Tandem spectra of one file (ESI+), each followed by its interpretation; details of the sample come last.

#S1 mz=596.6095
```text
- 57.0341 [2]
- 59.0496 [3]
- 60.0449 [2]
- 69.0703 [3]
- 81.0700 [2]
- 89.0598 [3]
- 93.0701 [2]
- 95.0857 [6] C7H11+
- 101.0601 [6] C5H9O2+
- 109.1013 [2]
- 115.0757 [3]
- 131.0709 [7]
- 145.0867 [11]
- 281.2953 [41] C18H37N2+
- 282.2794 [99] C18H36NO+
- 283.2828 [21]
- 296.2596 [2]
- 299.3059 [27] C18H39N2O+
- 309.3268 [36] C20H41N2+
- 310.3110 [100] C20H40NO+
- 310.3297 [13]
- 311.3142 [51]
- 312.3174 [18]
- 327.3371 [20] C20H43N2O+
- 328.3411 [9]
- 339.2898 [8]
- 565.5669 [20] C36H73N2O2+
- 566.5697 [9]
```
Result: Best ion formula, uncertain: C37H78N3O2+. Confidence 0.53. Retention time: 397 s.
Possible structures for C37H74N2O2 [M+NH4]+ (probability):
  50% N-[2-(heptadecanoylamino)ethyl]octadecanamide, CCCCCCCCCCCCCCCCCC(=O)NCCNC(=O)CCCCCCCCCCCCCCCC
  50% not listed

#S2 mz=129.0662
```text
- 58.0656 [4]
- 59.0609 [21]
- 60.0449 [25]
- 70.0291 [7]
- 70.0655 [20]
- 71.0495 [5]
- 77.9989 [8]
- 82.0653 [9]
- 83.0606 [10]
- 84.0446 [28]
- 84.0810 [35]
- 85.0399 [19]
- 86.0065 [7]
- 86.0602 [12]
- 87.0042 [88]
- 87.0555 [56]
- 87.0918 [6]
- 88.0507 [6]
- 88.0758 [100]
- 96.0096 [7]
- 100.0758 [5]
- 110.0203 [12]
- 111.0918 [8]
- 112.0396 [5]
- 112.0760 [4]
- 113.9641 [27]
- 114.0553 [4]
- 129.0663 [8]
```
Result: Best ion formula, uncertain: C5H9N2O2+. Some main peaks are unassigned, so the spectrum may be mixed. Retention time: 398 s.

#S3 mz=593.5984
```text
- 282.2794 [2]
- 309.3267 [30] C20H41N2+
- 310.3110 [100] C20H40NO+
- 311.3141 [21]
- 327.3373 [21] C20H43N2O+
- 328.3406 [4]
- 593.5983 [4] C38H77N2O2+ precursor
```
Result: [M+H]+ of C38H76N2O2; probably CCCCCCCCCCCCCCCCCC(=O)NCCNC(=O)CCCCCCCCCCCCCCCCC or a near isomer. Likely class: Fatty Acyls. Confidence 0.75. Retention time: 391 s.
Possible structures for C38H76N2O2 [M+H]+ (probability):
  75% CCCCCCCCCCCCCCCCCC(=O)NCCNC(=O)CCCCCCCCCCCCCCCCC
  25% not listed

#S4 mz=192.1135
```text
- 69.9928 [13]
- 100.0245 [13]
- 109.0763 [15] C6H9N2+
- 110.0604 [18] C6H8NO+
- 110.0716 [20] C5H8N3+
- 123.0921 [14] C7H11N2+
- 123.9649 [20]
- 124.0875 [26] C6H10N3+
- 128.0197 [100]
- 129.0206 [15]
- 133.0765 [14] C8H9N2+
- 135.0446 [14]
- 135.0557 [18] C7H7N2O+
- 146.0305 [14]
- 146.0604 [21] C9H8NO+
- 148.0874 [14] C8H10N3+
- 149.0824 [18]
- 150.0668 [25] C7H8N3O+
- 150.0778 [23]
- 150.1029 [40] C8H12N3+
- 151.0354 [30]
- 151.0619 [23]
- 151.0871 [47] C8H11N2O+
- 151.0981 [62]
- 152.0822 [72] C7H10N3O+
- 175.0870 [22] C10H11N2O+
- 176.0824 [23] C9H10N3O+
- 192.1137 [55] C10H14N3O+ precursor
```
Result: Best ion formula, uncertain: C10H14N3O+. The call may need more than this one scan. Confidence 0.75. Retention time: 389 s.

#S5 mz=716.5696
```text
- 56.0500 [3]
- 59.0496 [5] C3H7O+
- 60.0449 [3]
- 67.0546 [3]
- 69.0702 [2]
- 81.0701 [4]
- 82.0653 [3]
- 83.0857 [2]
- 95.0856 [4]
- 97.1013 [2]
- 109.1015 [2]
- 121.1015 [2]
- 252.2688 [17] C17H34N+
- 253.2720 [3]
- 264.2688 [100] C18H34N+
- 265.2722 [18]
- 266.2855 [2]
- 272.2585 [3]
- 282.2793 [7] C18H36NO+
- 284.2950 [2]
- 506.4952 [3]
- 518.4949 [9] C34H64NO2+
- 519.4985 [4]
- 520.5095 [3]
- 536.5056 [4] C34H66NO3+
- 538.5214 [3]
```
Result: Probably HexCer 34:1;O3, C40H77NO9, as [M+H]+. Confidence 0.73. Retention time: 390 s.

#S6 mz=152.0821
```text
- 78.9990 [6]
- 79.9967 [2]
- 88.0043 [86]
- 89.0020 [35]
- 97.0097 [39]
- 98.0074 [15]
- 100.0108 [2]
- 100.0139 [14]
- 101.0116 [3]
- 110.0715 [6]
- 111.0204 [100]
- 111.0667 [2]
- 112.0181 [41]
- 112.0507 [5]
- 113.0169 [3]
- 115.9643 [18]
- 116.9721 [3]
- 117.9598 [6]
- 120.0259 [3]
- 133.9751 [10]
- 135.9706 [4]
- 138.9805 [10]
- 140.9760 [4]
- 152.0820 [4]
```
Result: Best ion formula, uncertain: C7H10N3O+. A better scan would help confirm this. Some main peaks are unassigned, so the spectrum may be mixed. Retention time: 389 s.

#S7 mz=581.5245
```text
- 57.0341 [2]
- 57.0705 [3]
- 69.0702 [3]
- 71.0495 [3]
- 81.0701 [4]
- 83.0857 [3]
- 95.0857 [6] C7H11+
- 131.0709 [6] C6H11O3+
- 145.0864 [15] C7H13O3+
- 279.2798 [22] C18H35N2+
- 280.2639 [62] C18H34NO+
- 281.2677 [13]
- 281.2954 [35] C18H37N2+
- 282.2796 [100] C18H36NO+
- 283.2830 [16]
- 297.2901 [14] C18H37N2O+
- 298.2935 [3]
- 299.3061 [24] C18H39N2O+
- 300.3095 [3]
- 339.2898 [7] C21H39O3+
- 535.5215 [16] C34H67N2O2+
- 536.5254 [7]
- 537.5387 [6]
```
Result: Best ion formula, uncertain: C35H69N2O4+. A better scan would help confirm this. Confidence 0.70. Retention time: 394 s.

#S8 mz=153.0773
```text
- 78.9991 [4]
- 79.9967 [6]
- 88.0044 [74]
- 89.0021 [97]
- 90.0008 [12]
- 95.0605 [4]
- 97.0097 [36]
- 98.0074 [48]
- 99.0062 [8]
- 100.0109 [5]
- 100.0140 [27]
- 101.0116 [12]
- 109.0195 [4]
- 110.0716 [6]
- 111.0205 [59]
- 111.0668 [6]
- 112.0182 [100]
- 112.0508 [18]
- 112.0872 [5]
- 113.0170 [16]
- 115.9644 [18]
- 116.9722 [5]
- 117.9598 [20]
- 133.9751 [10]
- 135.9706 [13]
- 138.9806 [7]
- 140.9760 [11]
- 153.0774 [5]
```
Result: Best ion formula, uncertain: C6H9N4O+. The call may need more than this one scan. Some main peaks are unassigned, so the spectrum may be mixed. Retention time: 401 s.

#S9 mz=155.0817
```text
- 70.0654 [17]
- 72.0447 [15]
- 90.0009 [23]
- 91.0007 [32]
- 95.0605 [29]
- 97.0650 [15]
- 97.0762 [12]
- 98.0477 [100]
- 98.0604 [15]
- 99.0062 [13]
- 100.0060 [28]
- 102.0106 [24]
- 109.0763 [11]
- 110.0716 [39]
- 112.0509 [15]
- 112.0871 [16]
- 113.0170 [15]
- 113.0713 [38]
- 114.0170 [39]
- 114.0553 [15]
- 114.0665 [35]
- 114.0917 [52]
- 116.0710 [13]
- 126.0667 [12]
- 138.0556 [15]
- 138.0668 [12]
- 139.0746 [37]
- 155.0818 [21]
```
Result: Ion C7H11N2O2+, likely [M+H]+ of C7H10N2O2; structure open. Retention time: 388 s.

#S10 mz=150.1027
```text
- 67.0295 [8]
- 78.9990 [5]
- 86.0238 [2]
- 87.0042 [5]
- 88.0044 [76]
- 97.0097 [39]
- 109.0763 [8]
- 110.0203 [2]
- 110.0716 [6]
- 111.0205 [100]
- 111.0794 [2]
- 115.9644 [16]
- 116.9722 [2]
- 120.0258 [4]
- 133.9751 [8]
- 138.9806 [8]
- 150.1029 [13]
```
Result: Best ion formula, uncertain: C8H12N3+. The call may need more than this one scan. Some main peaks are unassigned, so the spectrum may be mixed. Retention time: 390 s.

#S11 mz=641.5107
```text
- 57.0340 [8] C3H5O+
- 57.0704 [10] C4H9+
- 59.0497 [38] C3H7O+
- 60.0449 [25] C2H6NO+
- 69.0703 [15] C5H9+
- 81.0702 [12] C6H9+
- 83.0858 [20] C6H11+
- 87.0443 [7] C4H7O2+
- 88.0396 [7] C3H6NO2+
- 95.0857 [15] C7H11+
- 97.1014 [18] C7H13+
- 106.0502 [69] C3H8NO3+
- 109.1016 [8] C8H13+
- 111.1173 [8] C8H15+
- 116.0347 [18] C4H6NO3+
- 117.0913 [7] C6H13O2+
- 121.1016 [8] C9H13+
- 135.1174 [11] C10H15+
- 145.0613 [100] C5H9N2O3+
- 237.2216 [84] C16H29O+
- 238.2249 [16]
- 266.2483 [38] C17H32NO+
- 267.2513 [6]
- 294.2432 [53] C18H32NO2+
- 295.2463 [8]
- 312.2539 [17] C18H34NO3+
- 381.2753 [24] C21H37N2O4+
- 399.2859 [23] C21H39N2O5+
```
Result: Ion C36H69N2O7+, likely [M+H]+ of C36H68N2O7; structure open. Likely class: Carboxylic acids and derivatives. Confidence 0.98. Retention time: 397 s.
Possible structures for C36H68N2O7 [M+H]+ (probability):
  10% CC(C)CCCCCCCCCCCC(=O)OC(CCCCCCCCCCC(C)C)CC(=O)NCC(=O)NC(CO)C(=O)O
  8% Topostin D (D640), CCCCCCCCCCCCCC(CC(=O)NCC(=O)NC(CO)C(=O)O)OC(=O)CCCCCCCCCCCC(C)C
  82% not listed

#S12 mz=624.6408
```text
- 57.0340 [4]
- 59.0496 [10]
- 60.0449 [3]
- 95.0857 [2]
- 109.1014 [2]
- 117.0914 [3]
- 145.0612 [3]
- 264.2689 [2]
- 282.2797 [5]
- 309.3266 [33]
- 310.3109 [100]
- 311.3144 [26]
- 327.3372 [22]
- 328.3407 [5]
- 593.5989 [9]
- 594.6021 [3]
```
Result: Low-mass fragments fit 59.0496 C3H7O+. Ranked ion formulas (unconfirmed): C39H82N3O2+ (score 0.30, explains 79%). Retention time: 397 s.

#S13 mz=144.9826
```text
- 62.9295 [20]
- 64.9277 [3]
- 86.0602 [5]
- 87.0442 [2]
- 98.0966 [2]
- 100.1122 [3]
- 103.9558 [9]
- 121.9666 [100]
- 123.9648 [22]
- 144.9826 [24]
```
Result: Reads as inorganic or metal-containing ion. Confidence 0.80. Retention time: 398 s.

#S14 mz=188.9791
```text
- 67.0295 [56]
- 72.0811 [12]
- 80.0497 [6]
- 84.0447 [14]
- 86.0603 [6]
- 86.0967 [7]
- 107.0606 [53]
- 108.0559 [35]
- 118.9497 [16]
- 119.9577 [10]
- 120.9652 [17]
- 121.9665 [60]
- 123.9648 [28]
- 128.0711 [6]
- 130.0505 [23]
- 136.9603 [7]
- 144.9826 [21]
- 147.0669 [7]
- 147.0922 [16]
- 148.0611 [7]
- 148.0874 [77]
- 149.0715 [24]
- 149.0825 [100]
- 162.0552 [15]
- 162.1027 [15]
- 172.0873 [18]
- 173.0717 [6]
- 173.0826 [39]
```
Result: Unknown. Retention time: 397 s.

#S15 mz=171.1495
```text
- 55.0548 [7] C4H7+
- 60.0449 [3] C2H6NO+
- 70.0655 [3] C4H8N+
- 72.0447 [50] C3H6NO+
- 72.9374 [3]
- 83.0858 [12] C6H11+
- 84.0446 [9] C4H6NO+
- 86.0966 [23] C5H12N+
- 88.0759 [2]
- 89.0711 [77] C3H9N2O+
- 90.0745 [3]
- 111.0920 [3]
- 112.0397 [3]
- 112.0760 [7] C6H10NO+
- 114.0555 [4]
- 114.0917 [2]
- 126.0916 [2]
- 129.1027 [3]
- 130.0504 [10]
- 130.0616 [11]
- 130.0868 [4]
- 132.1024 [6]
- 171.1495 [100] C9H19N2O+ precursor
```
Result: Ion C9H19N2O+, likely [M+H]+ of C9H18N2O; structure open. Confidence 0.90. Retention time: 388 s.
Possible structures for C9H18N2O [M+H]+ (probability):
  45% 3-Cyclohexyl-1,1-dimethylurea, CN(C)C(=O)NC1CCCCC1
  55% not listed

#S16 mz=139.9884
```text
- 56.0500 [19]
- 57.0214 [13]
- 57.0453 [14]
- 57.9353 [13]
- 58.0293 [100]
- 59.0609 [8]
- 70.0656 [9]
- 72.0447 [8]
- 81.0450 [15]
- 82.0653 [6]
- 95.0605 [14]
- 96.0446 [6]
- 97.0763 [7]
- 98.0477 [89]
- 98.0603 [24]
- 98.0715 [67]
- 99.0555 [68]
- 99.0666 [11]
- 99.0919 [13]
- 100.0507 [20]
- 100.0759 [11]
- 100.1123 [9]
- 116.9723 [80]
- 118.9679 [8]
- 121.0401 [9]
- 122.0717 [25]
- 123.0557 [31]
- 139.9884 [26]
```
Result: No confident match or formula. Retention time: 399 s.

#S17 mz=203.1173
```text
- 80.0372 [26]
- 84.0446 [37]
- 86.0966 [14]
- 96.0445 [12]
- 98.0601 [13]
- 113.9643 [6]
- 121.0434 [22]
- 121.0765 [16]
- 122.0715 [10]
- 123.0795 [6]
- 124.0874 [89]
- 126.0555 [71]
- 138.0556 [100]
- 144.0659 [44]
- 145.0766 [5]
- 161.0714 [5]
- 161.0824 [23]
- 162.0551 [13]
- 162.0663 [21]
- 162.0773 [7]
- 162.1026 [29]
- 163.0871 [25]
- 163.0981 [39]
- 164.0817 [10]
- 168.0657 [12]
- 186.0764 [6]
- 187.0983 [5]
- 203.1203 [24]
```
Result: Low-mass fragments fit 163.0981 C8H11N4+, 162.1026 C9H12N3+, 161.0824 C8H9N4+, 144.0659 C6H10NO3+, 121.0765 C7H9N2+, 98.0601 C5H8NO+, 96.0445 C5H6NO+, 86.0966 C5H12N+, 84.0446 C4H6NO+. Possible markers: 84.0446 (glutamate or glutamine fragment). Retention time: 392 s.

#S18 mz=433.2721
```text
- 55.0548 [3]
- 67.0546 [11] C5H7+
- 69.0702 [3]
- 81.0701 [19] C6H9+
- 83.0856 [4]
- 93.0700 [8] C7H9+
- 95.0857 [19] C7H11+
- 97.1013 [7] C7H13+
- 107.0857 [8] C8H11+
- 109.1015 [16] C8H13+
- 113.0001 [100] CH6O4P+
- 119.0858 [2]
- 121.1016 [19] C9H13+
- 123.1171 [4]
- 135.1174 [19] C10H15+
- 147.1169 [2]
- 149.1325 [3]
- 151.0751 [2]
- 169.0264 [84] C4H10O5P+
- 170.0296 [2]
- 187.0374 [14] C4H12O6P+
- 247.2418 [2]
```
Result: Ion C22H42O6P+, likely [M+H]+ of C22H41O6P; structure open. Confidence 0.85. Retention time: 395 s.
Possible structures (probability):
  26% CCCCCCCCC=CCCCCCCCC(=O)OCC1COP(=O)(OC)O1 as [M+H]+
  9% CCCCCC=CCC=CCCCCCCC=COCC(O)COP(=O)(O)OC as [M+H]+ (in silico)
  3% CCCCCCCCC=CCCCCCCCC(=O)OCC(O)COP(=O)(O)OC as [M+H-H2O]+
  62% not listed

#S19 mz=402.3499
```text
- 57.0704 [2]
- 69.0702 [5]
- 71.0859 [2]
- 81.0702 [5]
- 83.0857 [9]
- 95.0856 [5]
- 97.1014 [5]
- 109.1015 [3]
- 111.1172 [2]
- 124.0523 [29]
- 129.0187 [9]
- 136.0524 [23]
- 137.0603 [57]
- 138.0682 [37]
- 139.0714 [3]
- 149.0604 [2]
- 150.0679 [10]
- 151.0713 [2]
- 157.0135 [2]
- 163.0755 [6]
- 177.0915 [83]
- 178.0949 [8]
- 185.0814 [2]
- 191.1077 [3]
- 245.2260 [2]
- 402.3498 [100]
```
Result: Low-mass fragments fit 137.0603 C8H9O2+, 129.0187 C5H5O4+, 97.1014 C7H13+, 95.0856 C7H11+, 83.0857 C6H11+, 81.0702 C6H9+, 69.0702 C5H9+. Ranked ion formulas (unconfirmed): C23H49NO2P+ (score 0.10, explains 89%). Retention time: 391 s.

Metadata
Species: Mus musculus
Acquired on: Q Exactive
Material: feces
Study: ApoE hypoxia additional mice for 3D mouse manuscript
Keywords: bile acids, murine
Accession: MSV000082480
